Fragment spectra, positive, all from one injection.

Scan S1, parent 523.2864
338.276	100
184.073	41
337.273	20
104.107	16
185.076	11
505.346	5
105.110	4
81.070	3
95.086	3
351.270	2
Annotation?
Composition C24H45NO9P+; not identified further. What was isolated is the M+1 isotope of that ion. Eluted at 7.5 min.

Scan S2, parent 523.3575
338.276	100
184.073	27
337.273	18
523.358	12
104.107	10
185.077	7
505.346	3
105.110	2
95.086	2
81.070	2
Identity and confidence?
Tentative composition C26H53NO7P+. What was isolated is the M+1 isotope of that ion. Eluted at 7.5 min.

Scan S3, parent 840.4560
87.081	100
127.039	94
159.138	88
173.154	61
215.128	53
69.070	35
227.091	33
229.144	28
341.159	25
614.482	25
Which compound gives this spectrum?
By mass alone: 173.154 C10H21O2+, 159.138 C9H19O2+, 127.039 C6H7O3+, 87.081 C5H11O+. No formula scored well. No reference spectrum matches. Eluted at 8.1 min.

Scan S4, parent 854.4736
87.081	100	C5H11O+
127.039	81	C6H7O3+
173.153	71	C10H21O2+
159.138	55	C9H19O2+
69.071	37	C5H9+
229.143	35	C12H21O4+
241.107	35	C12H17O5+
215.127	32	C11H19O4+
341.158	26	C17H25O7+
359.169	23	C17H27O8+
Identity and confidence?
C40H72NO18+; most likely C40H68O18 as [M+NH4]+. No structure assigned. Eluted at 8.2 min.

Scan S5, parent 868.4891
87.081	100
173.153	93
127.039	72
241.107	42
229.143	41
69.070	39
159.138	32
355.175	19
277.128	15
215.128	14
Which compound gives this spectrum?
By mass alone: 173.153 C10H21O2+, 159.138 C9H19O2+, 127.039 C6H7O3+, 87.081 C5H11O+. No formula scored well. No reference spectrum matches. Eluted at 8.3 min.

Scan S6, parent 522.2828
337.273	100	C21H37O3+
88.040	14	C3H6NO2+
106.050	10	C3H8NO3+
155.010	7	C3H8O5P+
95.086	6	C7H11+
263.236	6	C18H31O+
81.070	5	C6H9+
350.268	4	C21H36NO3+
69.071	3
184.073	3
What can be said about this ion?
A weak lead: LPS 18:2, C24H44NO9P, [M+H]+. Eluted at 8.5 min.

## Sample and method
Species: Plectranthus bipinnatus
MS platform: Orbitrap Fusion
Material: stem
Setting: botanical garden, adult live plants
Title: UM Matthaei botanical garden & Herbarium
Keywords: Plant peptides
